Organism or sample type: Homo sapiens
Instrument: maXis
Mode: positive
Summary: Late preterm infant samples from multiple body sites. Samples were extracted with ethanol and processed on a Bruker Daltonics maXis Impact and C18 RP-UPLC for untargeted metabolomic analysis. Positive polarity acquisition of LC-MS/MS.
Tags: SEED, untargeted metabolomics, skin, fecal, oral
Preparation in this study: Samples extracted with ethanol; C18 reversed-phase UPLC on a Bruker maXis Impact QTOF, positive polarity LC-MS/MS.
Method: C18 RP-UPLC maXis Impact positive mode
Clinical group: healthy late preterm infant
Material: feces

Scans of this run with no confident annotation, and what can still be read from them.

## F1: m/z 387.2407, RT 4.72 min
strong (>30%): 371.2610 353.2497 211.1499 [C16H19+] 159.1200 145.1021 [C11H13+] 125.0964 [C8H13O+] 95.0847 [C7H11+]
medium (5-30%): 335.2382 317.2308 [C17H33O5+ (C3H2O2 lost)] 263.0829 261.1849 [C17H25O2+] 247.1723 245.1567 245.0727 243.1769 [C17H23O+] 229.1613 225.1671 209.1328 [C16H17+] 199.1504 [C15H19+] 197.1342 [C15H17+] 185.1356 183.1196 171.1166 [C13H15+] 169.1009 [C13H13+] 157.1020 [C12H13+] 149.0597 [C9H9O2+] 147.1190 143.0871 [C11H11+] 135.1152 [C10H15+] 133.1024 [C10H13+] 123.0804 [C8H11O+] 121.1010 [C9H13+] 119.0855 [C9H11+] 107.0853 [C8H11+] 105.0690 [C8H9+] 97.0988
Ion formula probably C20H35O7+. This ion alone may not settle the call. Confidence 0.88.

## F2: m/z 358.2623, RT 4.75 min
strong (>30%): 358.2618 [C19H36NO5+ precursor] 163.0765 [C10H11O2+] 155.1449 [C10H19O+] 137.1329 [C10H17+] 105.0328 [C7H5O+] 95.0853 [C7H11+] 81.0690 [C6H9+]
medium (5-30%): 229.0761 164.0839 156.1460 145.1029 144.1025 [C7H14NO2+] 138.1389 121.0283 [C7H5O2+] 106.0374 96.0888 85.0276 [C4H5O2+]
weak (<5%): 299.1879 281.1709 247.0921 235.0961 163.0436 162.1102 161.1339 [C12H17+] 153.0913 147.0823 [C10H11O+] 145.0522 137.0965 133.1021 [C10H13+] 125.0957 [C8H13O+] 121.0642 109.1002 105.0714 [C8H9+] 95.0493 [C6H7O+] 91.0516 85.0641
Likely formula C19H35NO5 ([M+H]+, ion C19H36NO5+). Confidence 0.76.

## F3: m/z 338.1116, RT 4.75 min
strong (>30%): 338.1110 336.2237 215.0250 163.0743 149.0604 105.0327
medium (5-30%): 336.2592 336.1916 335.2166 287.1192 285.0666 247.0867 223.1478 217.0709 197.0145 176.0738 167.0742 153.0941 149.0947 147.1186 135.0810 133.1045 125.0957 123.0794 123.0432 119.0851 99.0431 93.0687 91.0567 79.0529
Ion formula probably C18H18NaO5+. The selected precursor is its M+1 isotope peak.

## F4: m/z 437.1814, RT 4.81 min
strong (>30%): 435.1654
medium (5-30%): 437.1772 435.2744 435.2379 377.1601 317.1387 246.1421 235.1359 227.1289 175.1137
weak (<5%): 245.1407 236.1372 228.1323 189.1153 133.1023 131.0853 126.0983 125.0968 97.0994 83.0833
Likely formula C20H30O9 ([M+Na]+, ion C20H30NaO9+).

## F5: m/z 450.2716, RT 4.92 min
strong (>30%): 245.1405 [C12H21O5+] 227.1299 [C12H19O4+] 189.1126 [C9H17O4+] 125.0960 [C8H13O+]
medium (5-30%): 448.2784 448.2432 447.2758 447.2367 433.2613 416.2460 415.2334 [C21H35O8+ (H2O + NH3 lost)] 397.2271 [C21H33O7+ (2 H2O + NH3 lost)] 279.2109 264.1944 250.1773 230.1197 [C14H16NO2+] 228.1328 215.0253 171.1031 [C9H15O3+] 164.1070 [C10H14NO+] 153.0912 [C9H13O2+] 149.0596 [C9H9O2+] 143.1098 135.0800 [C9H11O+] 133.1012 [C10H13+] 121.1005 [C9H13+] 121.0658 [C8H9O+] 107.0838 [C8H11+] 105.0698 [C8H9+] 105.0320 [C7H5O+] 97.1004 [C7H13+]
weak (<5%): 430.3057 278.1318 246.1401 145.1048 111.0801 [C7H11O+]
Ion formula probably C21H40NO9+.

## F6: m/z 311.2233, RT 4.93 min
strong (>30%): 149.0602 [C9H9O2+] 105.0332 [C7H5O+]
medium (5-30%): 296.2594 293.2151 278.2537 275.2017 [C18H27O2+ (2 H2O lost)] 163.1114 [C11H15O+] 149.0974 [C10H13O+] 147.1171 [C11H15+] 145.1012 [C11H13+] 135.0805 [C9H11O+] 121.1010 [C9H13+] 119.0847 [C9H11+] 109.1014 [C8H13+] 107.0842 [C8H11+] 105.0691 [C8H9+] 95.0855 [C7H11+] 81.0679
weak (<5%): 309.2076 161.0966 159.1210 151.1122 142.1224 139.1118 133.1014 [C10H13+] 131.0868 125.0964 [C8H13O+] 123.0806 [C8H11O+] 117.0708 111.0800 107.0475 97.1001 95.0464 93.0658 91.0528 79.0526 [C6H7+]
Ion formula probably C18H31O4+. Confidence 0.82.

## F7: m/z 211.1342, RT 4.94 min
strong (>30%): 149.0599 [C9H9O2+ (C3H10O lost)] 105.0332 [C7H5O+]
medium (5-30%): 106.0379 95.0482 [C6H7O+] 77.0378 [C6H5+]
weak (<5%): 150.0635 129.0674 119.0842 105.0685 [C8H9+] 93.0704 91.0502 83.0467
Likely formula C12H18O3 ([M+H]+, ion C12H19O3+). Confidence 0.85.

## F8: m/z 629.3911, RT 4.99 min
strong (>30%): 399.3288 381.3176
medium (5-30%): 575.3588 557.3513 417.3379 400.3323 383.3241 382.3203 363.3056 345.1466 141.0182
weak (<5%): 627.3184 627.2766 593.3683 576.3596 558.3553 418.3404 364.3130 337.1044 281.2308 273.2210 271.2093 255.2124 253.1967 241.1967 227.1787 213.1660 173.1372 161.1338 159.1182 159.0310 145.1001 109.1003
Likely formula C33H56O11 ([M+H]+, ion C33H57O11+).

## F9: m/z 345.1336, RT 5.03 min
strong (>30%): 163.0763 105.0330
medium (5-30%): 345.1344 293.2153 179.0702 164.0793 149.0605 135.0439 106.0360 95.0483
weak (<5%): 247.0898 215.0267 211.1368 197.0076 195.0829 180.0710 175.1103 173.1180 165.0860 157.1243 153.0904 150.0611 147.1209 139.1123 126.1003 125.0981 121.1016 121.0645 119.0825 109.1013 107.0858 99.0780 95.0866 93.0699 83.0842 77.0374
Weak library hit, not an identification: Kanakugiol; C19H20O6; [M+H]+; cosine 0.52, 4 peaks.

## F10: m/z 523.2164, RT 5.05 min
strong (>30%): 523.2156 [C24H36NaO11+ precursor] 463.1938 [C22H32NaO9+ (C2H4O2 lost)] 403.1766
medium (5-30%): 521.3391 521.2768 520.3416 520.3060 465.2040 464.1989 404.1722 343.1539 [C18H24NaO5+] 283.1337 202.1307 201.1277 [C14H17O+] 183.1186 [C14H15+] 159.1160 157.1006 143.0849 131.0853 [C10H11+] 117.0692
weak (<5%): 387.2064 [C19H31O8+] 261.1456 [C14H22NaO3+] 261.1108 223.1117 205.1251 165.0917 155.0862 [C12H11+] 149.0603 [C9H9O2+] 143.1055 141.0685 133.1007 129.0678 125.0947 123.0826 119.0869 [C9H11+] 81.0685
Likely formula C24H36O11 ([M+Na]+, ion C24H36NaO11+). Confidence 0.89.

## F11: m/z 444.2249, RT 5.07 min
strong (>30%): 149.0600 [C9H9O2+]
medium (5-30%): 333.0979 233.0780 227.1263 [C12H19O4+] 193.0852 [C11H13O3+] 163.0757 [C10H11O2+] 159.0653 [C7H11O4+] 150.0632 145.0504 [C6H9O4+] 105.0324 [C7H5O+]
weak (<5%): 442.2600 429.3047 351.1463 290.2118 259.1594 245.1394 241.1478 203.1310 189.1147 164.0781 163.1162 159.1160 151.1127 145.0990 139.1126 [C9H15O+] 135.1139 133.0970 125.0969 [C8H13O+] 121.1020 [C9H13+] 121.0644 [C8H9O+] 107.0843 [C8H11+] 101.0223 99.0436 97.1012 95.0474 93.0692
Likely formula C21H30O9 ([M+NH4]+, ion C21H34NO9+). This scan alone may not settle the call. Confidence 0.74.

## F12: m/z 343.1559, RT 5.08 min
strong (>30%): 163.0760 [C10H11O2+] 105.0328 [C7H5O+]
medium (5-30%): 164.0792 149.0605 [C9H9O2+] 145.1017 [C11H13+] 106.0375
weak (<5%): 247.0866 217.0750 197.0167 179.0698 165.0849 163.1100 151.1145 139.1066 135.0428 121.1004 109.0984 109.0635 107.0870 95.0871 91.0555
Tentatively Di(propylene glycol) dibenzoate, CC(COCC(C)OC(=O)c1ccccc1)OC(=O)c1ccccc1 (C20H22O5, [M+H]+). Confidence 0.58.
Ranked candidates for C20H22O5 [M+H]+: Di(propylene glycol) dibenzoate, CC(COCC(C)OC(=O)c1ccccc1)OC(=O)c1ccccc1: 58% | 2-(2-benzoyloxypropoxy)propyl benzoate, CC(COC(=O)c1ccccc1)OCC(C)OC(=O)c1ccccc1: 11% | 3-(3-benzoyloxypropoxy)propyl benzoate, O=C(OCCCOCCCOC(=O)c1ccccc1)c1ccccc1: 10% | 2-(1-benzoyloxypropan-2-yloxy)propyl benzoate, CC(COC(=O)c1ccccc1)OC(C)COC(=O)c1ccccc1: 9% | none of these: 12%

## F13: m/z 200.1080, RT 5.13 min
strong (>30%): 109.0515
medium (5-30%): 200.1074 [C13H14NO+ precursor] 198.0917 185.0851 170.0955 [C12H12N+ (CH2O lost)] 155.0726 154.0671 [C11H8N+ (C2H6O lost)] 108.0432 [C6H6NO+ (C7H8 lost)] 107.0709 106.0648 [C7H8N+ (C6H6O lost)] 91.0531 [C7H7+]
weak (<5%): 183.0702 169.0877 168.0806 167.0752 165.0723 157.0849 156.0804 143.0757 130.0645 129.0643 128.0619 117.0597 115.0559 110.0548 80.0492 [C5H6N+]
Likely formula C13H13NO ([M+H]+, ion C13H14NO+). Class: Benzene and substituted derivatives. Confidence 0.99.
Ranked candidates for C13H13NO [M+H]+: 4-(2-methylanilino)phenol, Cc1ccccc1Nc1ccc(O)cc1: 21% | none of these: 79%

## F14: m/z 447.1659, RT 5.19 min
strong (>30%): 149.0596 [C9H9O2+]
medium (5-30%): 445.2505 327.1420 [C16H23O7+] 229.0683 [C10H13O6+] 212.2006 163.0754 [C10H11O2+] 150.0633 149.0242 [C8H5O3+] 105.0322 [C7H5O+]
weak (<5%): 445.3115 444.2803 328.1478 247.1194 230.0721 228.1315 215.0245 213.2043 193.0880 164.0791 149.0966 145.1011 145.0528 139.1131 133.0626 121.0635 113.0589 106.0365 89.0591
Ion formula probably C23H27O9+. Class: Benzene and substituted derivatives. Confidence 0.90.
Ranked candidates for C23H26O9 [M+H]+: O=C(OCCOCCOCCOCCOC(=O)c1ccccc1C(=O)O)c1ccccc1 (in silico): 13% | O=C(OCCOCCOC(=O)c1ccccc1C(=O)OCCOCCO)c1ccccc1 (in silico): 6% | none of these: 81%

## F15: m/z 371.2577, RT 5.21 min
strong (>30%): 355.2643
medium (5-30%): 371.2579 [C24H35O3+ precursor] 356.2673 353.2474 [C24H33O2+ (H2O lost)] 337.2529 273.1871 [C18H25O2+ (C6H10O lost)] 261.1826 [C17H25O2+] 259.1711 [C17H23O2+] 255.2109 [C19H27+] 254.2037 247.1690 [C16H23O2+] 245.1536 [C16H21O2+] 239.1807 [C18H23+] 227.1805 [C17H23+] 227.1462 213.1643 [C16H21+] 209.1320 [C16H17+] 199.1488 [C15H19+] 197.1341 [C15H17+] 195.1160 [C15H15+] 185.1331 [C14H17+] 173.1334 [C13H17+] 171.1180 [C13H15+] 161.1343 [C12H17+] 159.1170 [C12H15+] 157.1008 [C12H13+] 149.0598 [C9H9O2+] 147.1157 [C11H15+] 145.1004 [C11H13+] 135.1164 [C10H15+] 133.1007 [C10H13+] 131.0848 [C10H11+] 119.0850 [C9H11+] 107.0848 [C8H11+] 105.0696 [C8H9+] 105.0316
Ion formula C24H35O3+; adduct and structure open. Confidence 1.00.

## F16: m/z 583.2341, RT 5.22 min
strong (>30%): 583.2368 [C26H40NaO13+ precursor] 523.2155 [C24H36NaO11+ (C2H4O2 lost)] 463.1957 355.2635
medium (5-30%): 581.3611 580.3425 525.2193 524.2212 465.2534 [C25H37O8+] 464.1993 447.2477 404.1744 403.1754 [C20H28NaO7+] 373.2722 356.2666 354.1700 343.1502 [C18H24NaO5+] 337.1028 321.1755 267.1587 261.1495 201.1273 183.1146 159.1176 [C12H15+] 145.1018 [C11H13+] 143.0822 131.0859 [C10H11+]
weak (<5%): 581.2648 322.1665 283.1345 [C18H19O3+] 161.0977 [C11H13O+] 157.1000 155.0825 149.0597 [C9H9O2+] 121.1006 95.0492 [C6H7O+]
Ion formula probably C26H40NaO13+. This scan alone may not settle the call. Confidence 0.68.
